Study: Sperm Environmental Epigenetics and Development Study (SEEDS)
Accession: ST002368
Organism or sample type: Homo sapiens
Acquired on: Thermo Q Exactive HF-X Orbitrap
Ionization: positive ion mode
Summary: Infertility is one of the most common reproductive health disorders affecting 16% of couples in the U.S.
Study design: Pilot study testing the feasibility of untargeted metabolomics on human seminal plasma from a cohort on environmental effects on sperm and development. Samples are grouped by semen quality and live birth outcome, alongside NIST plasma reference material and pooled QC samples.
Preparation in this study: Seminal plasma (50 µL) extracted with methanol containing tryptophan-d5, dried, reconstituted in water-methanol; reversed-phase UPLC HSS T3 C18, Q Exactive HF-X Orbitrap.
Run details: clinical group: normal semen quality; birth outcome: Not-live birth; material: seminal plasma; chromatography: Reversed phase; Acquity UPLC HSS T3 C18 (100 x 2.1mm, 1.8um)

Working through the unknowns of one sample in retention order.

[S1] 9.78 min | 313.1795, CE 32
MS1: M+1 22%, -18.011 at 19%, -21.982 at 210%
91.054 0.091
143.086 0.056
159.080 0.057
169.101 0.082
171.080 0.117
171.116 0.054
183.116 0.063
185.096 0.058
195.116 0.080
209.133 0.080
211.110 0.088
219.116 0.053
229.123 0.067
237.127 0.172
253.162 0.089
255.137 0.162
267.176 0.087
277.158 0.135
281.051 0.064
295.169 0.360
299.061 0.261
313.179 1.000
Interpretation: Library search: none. Formula: undetermined. Precursor loses H2O to 295.169, 2 H2O to 277.158. Low-mass fragments fit 171.116 C13H15+, 143.086 C11H11+, 91.054 C7H7+.

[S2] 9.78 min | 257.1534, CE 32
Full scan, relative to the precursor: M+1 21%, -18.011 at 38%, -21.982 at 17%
105.070 0.074 C8H9+ (C9H12O2 lost)
117.070 0.075 C9H9+ (C8H12O2 lost)
129.070 0.169 C10H9+ (C7H12O2 lost)
131.086 0.172 C10H11+ (C7H10O2 lost)
143.086 0.230 C11H11+ (C6H10O2 lost)
145.101 0.151 C11H13+ (C6H8O2 lost)
155.085 0.158 C12H11+ (C5H10O2 lost)
157.101 0.166 C12H13+ (C5H8O2 lost)
159.082 0.109
159.118 0.083 C12H15+ (C5H6O2 lost)
169.101 0.162 C13H13+ (C4H8O2 lost)
171.117 0.081 C13H15+ (C4H6O2 lost)
173.097 0.147 C12H13O+ (C5H8O lost)
183.117 0.137 C14H15+ (C3H6O2 lost)
195.117 0.114 C15H15+ (C2H6O2 lost)
197.133 0.273 C15H17+ (C2H4O2 lost)
199.148 0.126 C15H19+ (C2H2O2 lost)
211.149 0.156 C16H19+ (CH2O2 lost)
221.132 0.195 C17H17+ (2 H2O lost)
239.136 0.312
239.186 0.094
257.155 1.000 precursor
Interpretation: Ion formula C17H21O2+; adduct and structure open.

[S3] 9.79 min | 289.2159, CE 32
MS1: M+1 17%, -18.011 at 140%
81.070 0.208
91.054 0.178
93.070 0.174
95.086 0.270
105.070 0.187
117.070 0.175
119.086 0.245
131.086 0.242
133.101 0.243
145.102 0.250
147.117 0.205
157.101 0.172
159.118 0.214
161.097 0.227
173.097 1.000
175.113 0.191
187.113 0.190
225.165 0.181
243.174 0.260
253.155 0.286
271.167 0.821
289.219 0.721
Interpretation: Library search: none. Formula: undetermined. Precursor loses C2H6O to 243.174. Low-mass fragments fit 157.101 C12H13+, 147.117 C11H15+, 145.102 C11H13+, 133.101 C10H13+, 131.086 C10H11+, 119.086 C9H11+, 117.070 C9H9+, 105.070 C8H9+, 95.086 C7H11+, 93.070 C7H9+, 91.054 C7H7+, 81.070 C6H9+.

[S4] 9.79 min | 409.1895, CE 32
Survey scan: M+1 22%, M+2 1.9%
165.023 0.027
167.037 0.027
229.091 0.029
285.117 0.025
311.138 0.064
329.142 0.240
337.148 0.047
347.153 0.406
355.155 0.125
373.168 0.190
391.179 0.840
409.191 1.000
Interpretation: Reads as metal adduct ion.

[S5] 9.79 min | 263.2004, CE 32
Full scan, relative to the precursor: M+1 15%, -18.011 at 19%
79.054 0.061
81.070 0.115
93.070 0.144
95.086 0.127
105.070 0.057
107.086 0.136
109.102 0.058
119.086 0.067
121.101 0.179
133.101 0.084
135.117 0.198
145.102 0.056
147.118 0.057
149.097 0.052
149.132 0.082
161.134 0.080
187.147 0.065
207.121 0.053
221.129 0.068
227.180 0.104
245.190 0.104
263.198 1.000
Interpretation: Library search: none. Candidate ion formulas, none certain: C17H27O2+ (79% of fragment height). Under C17H27O2+: peaks explained: 245.190 C17H25O+, 227.180 C17H23+, 187.147 C14H19+, 149.132 C11H17+, 149.097 C10H13O+, 147.118 C11H15+, 145.102 C11H13+, 135.117 C10H15+, 133.101 C10H13+, 121.101 C9H13+, 119.086 C9H11+, 109.102 C8H13+, 107.086 C8H11+, 105.070 C8H9+, 95.086 C7H11+, 93.070 C7H9+, 81.070 C6H9+, 79.054 C6H7+. Precursor loses H2O to 245.190, 2 H2O to 227.180.

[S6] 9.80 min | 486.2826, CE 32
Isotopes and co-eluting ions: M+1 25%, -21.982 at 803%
54.028 0.029
54.034 0.014
165.089 0.015
300.193 0.019 C17H27NNaO2+ (C9H14O4 lost)
312.194 0.030 C18H27NNaO2+ (C8H14O4 lost)
326.209 0.024 C19H29NNaO2+ (C7H12O4 lost)
339.194 0.084 C20H28NaO3+ (C6H13NO3 lost)
357.204 0.192 C20H30NaO4+ (C6H11NO2 lost)
372.216 0.027
402.296 0.027
424.282 0.300 C25H39NNaO3+ (CH2O3 lost)
442.293 0.427 C25H41NNaO4+ (CO2 lost)
468.274 0.031 C26H39NNaO5+ (H2O lost)
486.283 1.000 precursor
Interpretation: Ion C26H41NNaO6+, likely [M+Na]+ of C26H41NO6; structure open.

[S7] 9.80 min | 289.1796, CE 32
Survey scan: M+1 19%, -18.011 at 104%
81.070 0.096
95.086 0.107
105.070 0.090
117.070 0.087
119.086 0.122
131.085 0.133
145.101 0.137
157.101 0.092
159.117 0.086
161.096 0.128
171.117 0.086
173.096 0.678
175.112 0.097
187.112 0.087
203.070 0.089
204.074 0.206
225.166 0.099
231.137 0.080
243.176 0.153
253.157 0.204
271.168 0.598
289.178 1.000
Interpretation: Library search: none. Formula: undetermined. Precursor loses H2O to 271.168. Low-mass fragments fit 171.117 C13H15+, 159.117 C12H15+, 157.101 C12H13+, 145.101 C11H13+, 131.085 C10H11+, 119.086 C9H11+, 117.070 C9H9+, 105.070 C8H9+, 95.086 C7H11+, 81.070 C6H9+.

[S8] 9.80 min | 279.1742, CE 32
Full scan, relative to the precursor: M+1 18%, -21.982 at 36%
149.024 0.038
155.087 0.025
167.084 0.033
169.101 0.029 C13H13+ (C7H10O lost)
179.084 0.024
181.101 0.055 C14H13+ (C6H10O lost)
183.117 0.033 C14H15+ (C6H8O lost)
193.101 0.030 C15H13+ (C5H10O lost)
195.117 0.079 C15H15+ (C5H8O lost)
197.133 0.030 C15H17+ (C5H6O lost)
205.100 0.026
207.116 0.029 C16H15+ (C4H8O lost)
209.098 0.025
209.132 0.025 C16H17+ (C4H6O lost)
219.116 0.041 C17H15+ (C3H8O lost)
221.134 0.040
223.110 0.067
235.149 0.043
237.118 0.032
251.186 0.048
261.163 0.156 C20H21+ (H2O lost)
279.174 1.000 precursor
Interpretation: Tentatively the lipid FA 20:8 (C20H24O2, [M+H-H2O]+).

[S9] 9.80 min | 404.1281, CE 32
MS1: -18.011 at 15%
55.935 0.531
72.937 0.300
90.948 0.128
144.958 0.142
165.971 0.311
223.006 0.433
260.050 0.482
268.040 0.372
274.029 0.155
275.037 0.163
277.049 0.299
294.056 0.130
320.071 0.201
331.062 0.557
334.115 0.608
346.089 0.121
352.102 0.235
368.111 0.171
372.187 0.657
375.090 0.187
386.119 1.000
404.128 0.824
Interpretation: Probably not a sample metabolite as such: iron adduct ion, FeC17H31NO4Cl+.

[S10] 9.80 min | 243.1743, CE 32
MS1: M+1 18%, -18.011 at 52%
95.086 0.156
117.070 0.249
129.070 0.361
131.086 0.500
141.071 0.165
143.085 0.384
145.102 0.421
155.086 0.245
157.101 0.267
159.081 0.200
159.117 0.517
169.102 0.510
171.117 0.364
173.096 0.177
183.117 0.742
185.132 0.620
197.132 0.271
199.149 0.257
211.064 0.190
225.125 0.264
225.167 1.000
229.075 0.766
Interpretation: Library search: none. Formula: undetermined. Precursor loses C2H6O to 197.132. Low-mass fragments fit 171.117 C13H15+, 169.102 C13H13+, 159.117 C12H15+, 157.101 C12H13+, 145.102 C11H13+, 143.085 C11H11+, 131.086 C10H11+, 129.070 C10H9+, 117.070 C9H9+, 95.086 C7H11+.

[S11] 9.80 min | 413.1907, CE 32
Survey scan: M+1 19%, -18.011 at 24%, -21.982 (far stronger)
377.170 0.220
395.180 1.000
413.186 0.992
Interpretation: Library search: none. Formula: undetermined. Precursor loses H2O to 395.180, 2 H2O to 377.170.

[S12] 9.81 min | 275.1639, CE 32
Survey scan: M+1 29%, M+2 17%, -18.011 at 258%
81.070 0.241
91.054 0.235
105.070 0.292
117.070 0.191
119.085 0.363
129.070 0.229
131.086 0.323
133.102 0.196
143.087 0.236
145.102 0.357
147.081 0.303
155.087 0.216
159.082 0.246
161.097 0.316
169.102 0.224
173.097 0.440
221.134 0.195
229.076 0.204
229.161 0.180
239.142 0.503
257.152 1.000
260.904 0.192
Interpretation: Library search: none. Formula: undetermined. Precursor loses 2 H2O to 239.142. Low-mass fragments fit 169.102 C13H13+, 133.102 C10H13+, 131.086 C10H11+, 129.070 C10H9+, 119.085 C9H11+, 117.070 C9H9+, 105.070 C8H9+, 91.054 C7H7+, 81.070 C6H9+.

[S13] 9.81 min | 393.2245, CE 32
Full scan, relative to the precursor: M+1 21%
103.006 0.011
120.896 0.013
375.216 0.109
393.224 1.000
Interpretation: Ion formula C20H34NaO6+; adduct and structure open. This scan alone may not settle the call.

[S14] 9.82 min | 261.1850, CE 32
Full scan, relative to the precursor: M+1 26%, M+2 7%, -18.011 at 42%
67.054 0.040 C5H7+ (C12H18O2 lost)
81.070 0.055 C6H9+ (C11H16O2 lost)
91.055 0.055 C7H7+ (C10H18O2 lost)
93.070 0.046 C7H9+ (C10H16O2 lost)
95.085 0.074 C7H11+ (C10H14O2 lost)
105.070 0.121 C8H9+ (C9H16O2 lost)
117.070 0.056 C9H9+ (C8H16O2 lost)
119.086 0.117 C9H11+ (C8H14O2 lost)
121.101 0.063 C9H13+ (C8H12O2 lost)
131.086 0.079 C10H11+ (C7H14O2 lost)
133.101 0.153 C10H13+ (C7H12O2 lost)
143.086 0.049 C11H11+ (C6H14O2 lost)
145.102 0.105 C11H13+ (C6H12O2 lost)
147.117 0.110 C11H15+ (C6H10O2 lost)
149.097 0.046 C10H13O+ (C7H12O lost)
159.117 0.094 C12H15+ (C5H10O2 lost)
183.115 0.043
185.133 0.069 C14H17+ (C3H8O2 lost)
201.163 0.055 C15H21+ (C2H4O2 lost)
225.165 0.108
243.176 0.140
261.185 1.000 precursor
Interpretation: Tentatively the lipid FA 17:4;O (C17H26O3, [M+H-H2O]+).

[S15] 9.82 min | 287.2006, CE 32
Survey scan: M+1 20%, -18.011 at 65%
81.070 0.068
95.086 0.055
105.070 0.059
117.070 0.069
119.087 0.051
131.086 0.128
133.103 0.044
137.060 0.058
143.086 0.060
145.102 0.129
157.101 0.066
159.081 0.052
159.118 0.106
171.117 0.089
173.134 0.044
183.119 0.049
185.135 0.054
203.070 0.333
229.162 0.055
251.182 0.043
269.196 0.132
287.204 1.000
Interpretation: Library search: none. Formula: undetermined. Low-mass fragments fit 171.117 C13H15+, 157.101 C12H13+, 145.102 C11H13+, 137.060 C8H9O2+, 131.086 C10H11+, 117.070 C9H9+, 105.070 C8H9+, 95.086 C7H11+, 81.070 C6H9+.

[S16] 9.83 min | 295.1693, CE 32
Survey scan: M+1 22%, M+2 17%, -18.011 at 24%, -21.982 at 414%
85.065 0.055 C5H9O+
190.873 0.056
193.101 0.039 C15H13+ (C5H10O2 lost)
195.118 0.051
197.097 0.069 C14H13O+ (C6H10O lost)
208.884 0.079
209.133 0.046 C16H17+ (C4H6O2 lost)
211.111 0.063 C15H15O+ (C5H8O lost)
219.117 0.062 C17H15+ (C3H8O2 lost)
221.098 0.037
235.155 0.077
236.877 0.112
237.128 0.170 C17H17O+ (C3H6O lost)
250.895 0.097
253.159 0.064 C18H21O+ (C2H2O lost)
254.892 0.047
259.146 0.079
267.175 0.037 C19H23O+ (CO lost)
268.905 0.049
277.159 0.241 C20H21O+ (H2O lost)
281.913 0.051
295.170 1.000 precursor
Interpretation: Tentative composition C20H23O2+.

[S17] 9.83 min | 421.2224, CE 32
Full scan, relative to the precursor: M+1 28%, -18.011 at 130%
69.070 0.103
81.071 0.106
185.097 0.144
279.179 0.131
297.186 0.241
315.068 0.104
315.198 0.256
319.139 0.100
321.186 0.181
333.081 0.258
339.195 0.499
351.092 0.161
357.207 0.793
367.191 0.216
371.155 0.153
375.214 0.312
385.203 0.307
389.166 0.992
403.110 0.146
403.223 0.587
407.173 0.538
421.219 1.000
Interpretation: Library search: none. Formula: undetermined. Precursor loses 3 H2O to 367.191, CH2O2 + H2O to 357.207. Low-mass fragments fit 69.070 C5H9+.

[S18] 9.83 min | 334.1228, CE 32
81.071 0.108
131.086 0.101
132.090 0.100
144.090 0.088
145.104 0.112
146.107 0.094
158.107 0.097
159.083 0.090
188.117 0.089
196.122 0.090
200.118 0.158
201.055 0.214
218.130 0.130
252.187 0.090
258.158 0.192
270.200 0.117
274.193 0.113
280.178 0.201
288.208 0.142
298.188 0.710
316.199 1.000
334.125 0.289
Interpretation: Probably not a sample metabolite as such: iron adduct ion, FeC17H26O3+. This scan alone may not settle the call. The spectrum may be mixed.

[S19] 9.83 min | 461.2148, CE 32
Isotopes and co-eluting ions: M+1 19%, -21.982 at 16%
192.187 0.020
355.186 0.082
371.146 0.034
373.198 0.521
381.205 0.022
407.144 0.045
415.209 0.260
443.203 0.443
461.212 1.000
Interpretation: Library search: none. Candidate ion formulas, none certain: C23H34NaO8+ (83% of fragment height). Top candidate: [M+Na]+ of C23H34O8. Under C23H34NaO8+: fragment formulas: 443.203 C23H32NaO7+, 415.209 C22H32NaO6+, 381.205 C22H30NaO4+, 373.198 C20H30NaO5+, 371.146 C19H24NaO6+. Precursor loses CH2O2 to 415.209.

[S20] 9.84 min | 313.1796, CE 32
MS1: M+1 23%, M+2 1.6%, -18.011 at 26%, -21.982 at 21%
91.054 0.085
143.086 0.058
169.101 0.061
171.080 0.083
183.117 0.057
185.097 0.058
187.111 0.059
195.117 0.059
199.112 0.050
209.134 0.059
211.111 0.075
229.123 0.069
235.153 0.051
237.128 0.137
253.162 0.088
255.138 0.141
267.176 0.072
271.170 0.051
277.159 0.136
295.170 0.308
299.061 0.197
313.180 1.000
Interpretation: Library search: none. Formula: undetermined. Precursor loses H2O to 295.170, 2 H2O to 277.159. Low-mass fragments fit 169.101 C13H13+, 143.086 C11H11+, 91.054 C7H7+.

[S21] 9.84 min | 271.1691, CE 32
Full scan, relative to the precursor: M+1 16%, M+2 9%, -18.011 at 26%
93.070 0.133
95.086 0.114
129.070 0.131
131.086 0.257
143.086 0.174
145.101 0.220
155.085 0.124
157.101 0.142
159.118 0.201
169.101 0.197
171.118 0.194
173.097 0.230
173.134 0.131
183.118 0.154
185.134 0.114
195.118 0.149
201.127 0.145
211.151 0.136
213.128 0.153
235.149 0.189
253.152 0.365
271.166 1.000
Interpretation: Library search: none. Formula: undetermined. Precursor loses 2 H2O to 235.149. Low-mass fragments fit 169.101 C13H13+, 157.101 C12H13+, 155.085 C12H11+, 145.101 C11H13+, 143.086 C11H11+, 131.086 C10H11+, 129.070 C10H9+, 95.086 C7H11+, 93.070 C7H9+.

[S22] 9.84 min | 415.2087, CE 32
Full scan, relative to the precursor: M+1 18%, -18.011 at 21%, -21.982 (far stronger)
255.100 0.017
299.124 0.022
375.215 0.018
379.187 0.066
397.198 0.520 C22H30NaO5+ (H2O lost)
415.208 1.000 precursor
Interpretation: Tentative composition C22H32NaO6+. This scan alone may not settle the call.
